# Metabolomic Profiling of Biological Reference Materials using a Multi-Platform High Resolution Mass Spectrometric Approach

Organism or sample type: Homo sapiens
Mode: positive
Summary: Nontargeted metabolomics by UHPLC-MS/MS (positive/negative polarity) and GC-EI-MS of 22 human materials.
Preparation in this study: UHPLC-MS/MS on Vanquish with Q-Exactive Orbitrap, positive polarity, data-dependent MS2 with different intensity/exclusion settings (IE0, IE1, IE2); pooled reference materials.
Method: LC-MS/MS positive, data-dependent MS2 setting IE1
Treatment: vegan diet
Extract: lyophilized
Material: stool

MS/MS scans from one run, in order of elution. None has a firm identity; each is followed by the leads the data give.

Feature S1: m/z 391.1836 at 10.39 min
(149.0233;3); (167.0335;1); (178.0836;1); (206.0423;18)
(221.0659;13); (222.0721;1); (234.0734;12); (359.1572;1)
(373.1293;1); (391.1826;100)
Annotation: Tentative formulas, best first: C18H28N2NaO6+ 0.24.

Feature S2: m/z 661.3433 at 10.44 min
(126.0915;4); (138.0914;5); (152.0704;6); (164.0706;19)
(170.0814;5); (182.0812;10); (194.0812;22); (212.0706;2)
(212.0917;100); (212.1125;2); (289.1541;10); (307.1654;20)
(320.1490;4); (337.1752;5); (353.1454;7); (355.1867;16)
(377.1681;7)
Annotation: Low-mass fragments fit 152.0704 C8H10NO2+. Tentative formulas, best first: C33H49N4O10+ 0.14.

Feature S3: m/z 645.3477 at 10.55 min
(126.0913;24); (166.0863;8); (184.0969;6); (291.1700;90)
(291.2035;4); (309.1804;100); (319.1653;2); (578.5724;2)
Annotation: Low-mass fragments fit 166.0863 C9H12NO2+, 126.0913 C7H12NO+.

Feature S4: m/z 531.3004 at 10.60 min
(73.0284;100) <C3H5O2+>; (87.0441;5) <C4H7O2+>; (89.0596;73) <C4H9O2+>; (92.0783;2)
(117.0546;4) <C5H9O3+>; (133.0859;47) <C6H13O3+>; (177.1124;9) <C8H17O4+>; (205.1068;5) <C9H17O5+>
Annotation: Best ion formula, uncertain: C23H47O13+. Estimated probability 0.70.
Possible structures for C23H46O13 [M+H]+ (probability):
  O=C(O)CCOCCOCCOCCOCCOCCOCCOCCOCCOCCOCCO (0.11)
  O=COCCOCCOCCOCCOCCOCCOCCOCCOCCOCCOCCO (in silico) (0.07)
  COC(=O)COCCOCCOCCOCCOCCOCCOCCOCCOCCOCCO (0.06)
  something else (0.76)

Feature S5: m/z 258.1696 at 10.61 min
(55.0544;2); (70.0652;31) <C4H8N+ loss of C9H16O4>; (86.0961;2); (97.1010;6) <C7H13+ loss of C6H11NO4>
(116.0706;100) <C5H10NO2+ loss of C8H14O2>; (125.0954;4) <C8H13O+ loss of C5H11NO3>; (147.0795;3); (148.0832;5)
(150.0622;4); (162.0543;2); (172.1324;2); (194.1543;4)
(202.1215;2); (212.1268;5); (212.1641;8) <C12H22NO2+ loss of CH2O2>; (230.1173;8)
(230.1358;3); (240.0651;2); (240.1219;2); (240.1595;30) <C13H22NO3+ loss of H2O>
(258.1682;40) <C13H24NO4+ precursor>
Annotation: Likely formula C13H23NO4 ([M+H]+, ion C13H24NO4+). Estimated probability 0.79.
Possible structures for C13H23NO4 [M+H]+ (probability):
  CCCCCC(O)CC(=O)N1CCCC1C(=O)O (in silico) (0.15)
  something else (0.85)

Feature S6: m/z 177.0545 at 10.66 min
(79.0543;3) <C6H7+ loss of C4H2O3>; (91.0539;4) <C7H7+ loss of C3H2O3>; (93.0698;4) <C7H9+ loss of C3O3>; (95.0855;3)
(103.0542;8) <C8H7+ loss of C2H2O3>; (107.0491;22) <C7H7O+ loss of C3H2O2>; (107.0855;4); (117.0332;3) <C8H5O+ loss of C2H4O2>
(117.0696;2); (121.0648;10) <C8H9O+ loss of C2O2>; (121.1010;5); (131.0854;9)
(133.1011;7); (135.0439;4) <C8H7O2+ loss of C2H2O>; (135.1164;5); (145.0284;16) <C9H5O2+ loss of CH4O>
(149.0596;11) <C9H9O2+ loss of CO>; (149.0962;3); (159.0804;3); (159.1167;10)
(163.0389;4) <C9H7O3+ loss of CH2>; (177.0544;100) <C10H9O3+ precursor>
Annotation: Likely formula C10H8O3 ([M+H]+, ion C10H9O3+). Estimated probability 0.75.
Possible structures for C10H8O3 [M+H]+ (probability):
  4-Methylumbelliferone, Cc1cc(=O)oc2cc(O)ccc12 (0.07)
  3-[2-[(E)-3-oxoprop-1-enyl]furan-3-yl]prop-2-enal, O=CC=Cc1ccoc1C=CC=O (0.05)
  4,6-dimethyl-1-benzofuran-2,3-dione, Cc1cc(C)c2c(c1)OC(=O)C2=O (0.04)
  something else (0.84)

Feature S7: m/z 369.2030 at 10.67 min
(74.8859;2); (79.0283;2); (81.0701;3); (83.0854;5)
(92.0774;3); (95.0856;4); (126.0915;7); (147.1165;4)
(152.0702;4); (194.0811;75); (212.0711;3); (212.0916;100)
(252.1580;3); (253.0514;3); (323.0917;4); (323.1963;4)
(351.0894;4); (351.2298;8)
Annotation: The ion is C21H30NaO4+. Another ion of the same compound would help confirm this. Some main peaks are unassigned, so the spectrum may be mixed.

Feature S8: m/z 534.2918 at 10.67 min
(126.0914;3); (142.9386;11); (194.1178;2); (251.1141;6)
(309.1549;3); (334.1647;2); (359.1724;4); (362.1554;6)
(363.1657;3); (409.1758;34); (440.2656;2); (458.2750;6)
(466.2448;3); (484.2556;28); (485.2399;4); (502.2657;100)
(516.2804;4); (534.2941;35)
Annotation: Mass differences fit CH4O to 502.2657.

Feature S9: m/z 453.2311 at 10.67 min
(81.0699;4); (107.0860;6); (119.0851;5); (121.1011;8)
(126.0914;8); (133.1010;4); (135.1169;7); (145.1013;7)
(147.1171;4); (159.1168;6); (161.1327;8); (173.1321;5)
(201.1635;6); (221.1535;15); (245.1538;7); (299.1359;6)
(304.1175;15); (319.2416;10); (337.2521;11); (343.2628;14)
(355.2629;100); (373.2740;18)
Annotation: Mass differences fit SO3 to 373.2740. Low-mass fragments fit 173.1321 C13H17+, 161.1327 C12H17+, 159.1168 C12H15+, 145.1013 C11H13+, 135.1169 C10H15+, 126.0914 C7H12NO+, 121.1011 C9H13+, 119.0851 C9H11+, 107.0860 C8H11+. Tentative formulas, best first: C25H33N4O2S+ 0.14.

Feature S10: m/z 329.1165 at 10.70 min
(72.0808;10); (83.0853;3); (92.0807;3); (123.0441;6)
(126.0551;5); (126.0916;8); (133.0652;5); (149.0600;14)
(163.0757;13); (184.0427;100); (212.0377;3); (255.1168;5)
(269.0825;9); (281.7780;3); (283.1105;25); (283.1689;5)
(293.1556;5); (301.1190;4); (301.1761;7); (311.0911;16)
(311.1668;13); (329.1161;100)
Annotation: Mass differences fit CH2O2 to 283.1105. Tentative formulas, best first: C14H21N2O5S+ 0.79. If right, neutral C14H20N2O5S, [M+H]+. Under C14H21N2O5S+: fragment formulas: 283.1105 C13H19N2O3S+, 255.1168 C12H19N2O2S+, 184.0427 C8H10NO2S+, 163.0757 C10H11O2+, 149.0600 C9H9O2+, 133.0652 C9H9O+, 126.0916 C7H12NO+, 126.0551 C6H8NO2+, 123.0441 C7H7O2+, 72.0808 C4H10N+.

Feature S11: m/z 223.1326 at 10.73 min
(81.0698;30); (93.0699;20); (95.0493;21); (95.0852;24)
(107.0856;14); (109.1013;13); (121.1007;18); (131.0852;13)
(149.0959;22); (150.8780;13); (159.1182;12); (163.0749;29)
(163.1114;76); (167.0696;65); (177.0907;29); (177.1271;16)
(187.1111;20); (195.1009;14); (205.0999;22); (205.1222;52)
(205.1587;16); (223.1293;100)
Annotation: Mass differences fit H2O to 205.1222, C2H6O to 177.0907, C4H8 to 167.0696, C2H4O2 to 163.1114. Low-mass fragments fit 163.1114 C11H15O+, 149.0959 C10H13O+, 131.0852 C10H11+, 121.1007 C9H13+, 109.1013 C8H13+, 107.0856 C8H11+, 95.0852 C7H11+, 95.0493 C6H7O+, 93.0699 C7H9+, 81.0698 C6H9+.

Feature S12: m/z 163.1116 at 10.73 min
(79.0543;3) <C6H7+ loss of C5H8O>; (91.0541;4) <C7H7+ loss of C4H8O>; (93.0697;7) <C7H9+ loss of C4H6O>; (105.0699;4) <C8H9+ loss of C3H6O>
(107.0493;4) <C7H7O+ loss of C4H8>; (107.0855;9) <C8H11+ loss of C3H4O>; (116.9660;4); (117.0336;2)
(117.0699;4) <C9H9+ loss of C2H6O>; (119.0859;3) <C9H11+ loss of C2H4O>; (121.0647;3) <C8H9O+ loss of C3H6>; (121.1012;11) <C9H13+ loss of C2H2O>
(121.9576;2); (131.0493;2); (135.0438;7); (135.0804;8) <C9H11O+ loss of C2H4>
(135.1170;8) <C10H15+ loss of CO>; (139.9822;16); (145.0285;4); (145.0649;4)
(145.1010;13) <C11H13+ loss of H2O>; (163.1117;100) <C11H15O+ precursor>
Annotation: The ion is C11H15O+. Estimated probability 1.00.

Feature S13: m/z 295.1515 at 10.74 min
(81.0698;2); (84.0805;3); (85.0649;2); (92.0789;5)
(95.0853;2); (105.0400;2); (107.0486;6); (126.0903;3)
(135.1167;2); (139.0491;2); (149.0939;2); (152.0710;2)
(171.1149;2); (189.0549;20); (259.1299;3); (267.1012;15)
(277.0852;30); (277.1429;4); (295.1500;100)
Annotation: Mass differences fit 2 H2O to 259.1299. Low-mass fragments fit 135.1167 C10H15+, 95.0853 C7H11+, 85.0649 C5H9O+, 84.0805 C5H10N+, 81.0698 C6H9+.

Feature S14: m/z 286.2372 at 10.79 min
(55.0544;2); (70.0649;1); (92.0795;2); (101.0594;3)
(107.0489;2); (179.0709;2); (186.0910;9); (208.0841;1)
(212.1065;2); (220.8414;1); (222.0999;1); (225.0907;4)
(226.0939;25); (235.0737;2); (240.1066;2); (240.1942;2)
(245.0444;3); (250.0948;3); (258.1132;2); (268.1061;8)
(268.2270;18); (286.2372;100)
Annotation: Mass differences fit H2O to 268.2270. Low-mass fragments fit 101.0594 C5H9O2+, 70.0649 C4H8N+, 55.0544 C4H7+.

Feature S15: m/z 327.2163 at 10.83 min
(72.0810;12); (83.0855;12) <C6H11+>; (89.0597;100); (107.0855;16) <C8H11+>
(121.1011;10) <C9H13+>; (123.0803;15) <C8H11O+>; (123.1173;10) <C9H15+>; (126.0913;13)
(133.0859;48); (149.0963;9) <C10H13O+ loss of C8H18O4>; (166.0858;37); (177.1120;11)
(182.0814;79); (192.0642;12); (210.0764;11); (237.1257;9)
(273.1843;36) <C18H25O2+ loss of 3 H2O>; (281.1499;33); (283.1274;20); (291.1949;94) <C18H27O3+ loss of 2 H2O>
(313.8391;10); (327.2149;17) <C18H31O5+ precursor>
Annotation: Best ion formula, uncertain: C18H31O5+. Estimated probability 0.53.

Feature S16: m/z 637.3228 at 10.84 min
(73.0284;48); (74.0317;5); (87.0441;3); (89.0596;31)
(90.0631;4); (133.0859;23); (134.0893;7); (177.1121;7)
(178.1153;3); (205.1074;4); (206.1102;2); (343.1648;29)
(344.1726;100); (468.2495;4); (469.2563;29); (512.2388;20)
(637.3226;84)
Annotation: Low-mass fragments fit 133.0859 C6H13O3+, 89.0596 C4H9O2+, 73.0284 C3H5O2+.

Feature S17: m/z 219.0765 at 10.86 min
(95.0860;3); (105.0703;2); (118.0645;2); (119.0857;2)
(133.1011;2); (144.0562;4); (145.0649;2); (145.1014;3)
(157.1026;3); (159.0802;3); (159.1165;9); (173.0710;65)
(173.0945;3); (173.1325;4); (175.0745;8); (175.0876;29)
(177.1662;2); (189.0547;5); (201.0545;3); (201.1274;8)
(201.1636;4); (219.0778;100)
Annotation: Mass differences fit CO2 to 175.0876, CH2O2 to 173.0710.

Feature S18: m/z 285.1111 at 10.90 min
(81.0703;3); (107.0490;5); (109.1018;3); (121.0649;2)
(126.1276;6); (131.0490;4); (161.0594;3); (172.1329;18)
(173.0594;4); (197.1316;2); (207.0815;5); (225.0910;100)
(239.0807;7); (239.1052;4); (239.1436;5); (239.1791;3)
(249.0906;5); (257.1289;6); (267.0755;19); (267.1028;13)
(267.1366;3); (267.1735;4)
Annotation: Mass differences fit C2H4O2 to 225.0910. Low-mass fragments fit 126.1276 C8H16N+, 107.0490 C7H7O+. Tentative formulas, best first: C12H18ClN4O2+ 0.23.

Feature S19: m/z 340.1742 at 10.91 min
(55.0546;5) <C4H7+>; (83.0855;16) <C6H11+>; (126.0913;100) <C7H12NO+>; (212.1281;9) <C11H18NO3+ loss of C6H8O3>
(213.1358;4); (322.1643;3); (340.1761;41) <C17H26NO6+ precursor>
Annotation: Best ion formula, uncertain: C17H26NO6+. Estimated probability 0.86.

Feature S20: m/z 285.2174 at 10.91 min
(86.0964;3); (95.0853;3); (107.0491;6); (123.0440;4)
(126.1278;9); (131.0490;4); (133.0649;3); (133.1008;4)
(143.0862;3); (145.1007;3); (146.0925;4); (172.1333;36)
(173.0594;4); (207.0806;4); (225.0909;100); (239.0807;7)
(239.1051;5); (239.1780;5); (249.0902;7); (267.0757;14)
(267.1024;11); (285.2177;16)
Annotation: The ion is C15H29N2O3+. This scan alone may not settle the call. Some main peaks are unassigned, so the spectrum may be mixed.

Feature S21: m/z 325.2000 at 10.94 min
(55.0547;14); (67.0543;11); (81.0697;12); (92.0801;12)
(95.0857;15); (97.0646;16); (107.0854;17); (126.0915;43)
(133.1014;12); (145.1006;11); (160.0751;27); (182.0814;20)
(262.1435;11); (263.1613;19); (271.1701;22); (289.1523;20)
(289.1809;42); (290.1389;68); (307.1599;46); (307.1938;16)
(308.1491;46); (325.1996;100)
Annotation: Low-mass fragments fit 145.1006 C11H13+, 133.1014 C10H13+, 126.0915 C7H12NO+, 107.0854 C8H11+, 97.0646 C6H9O+, 95.0857 C7H11+, 81.0697 C6H9+, 67.0543 C5H7+, 55.0547 C4H7+.

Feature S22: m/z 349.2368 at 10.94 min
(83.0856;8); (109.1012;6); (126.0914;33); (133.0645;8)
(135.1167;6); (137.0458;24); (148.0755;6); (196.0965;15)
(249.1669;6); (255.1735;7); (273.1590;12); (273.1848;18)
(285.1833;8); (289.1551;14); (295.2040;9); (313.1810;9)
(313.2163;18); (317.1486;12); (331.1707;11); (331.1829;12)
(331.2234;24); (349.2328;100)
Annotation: Mass differences fit 2 H2O to 313.2163. Low-mass fragments fit 137.0458 C5H5N4O+, 135.1167 C10H15+, 126.0914 C7H12NO+, 109.1012 C8H13+, 83.0856 C6H11+.
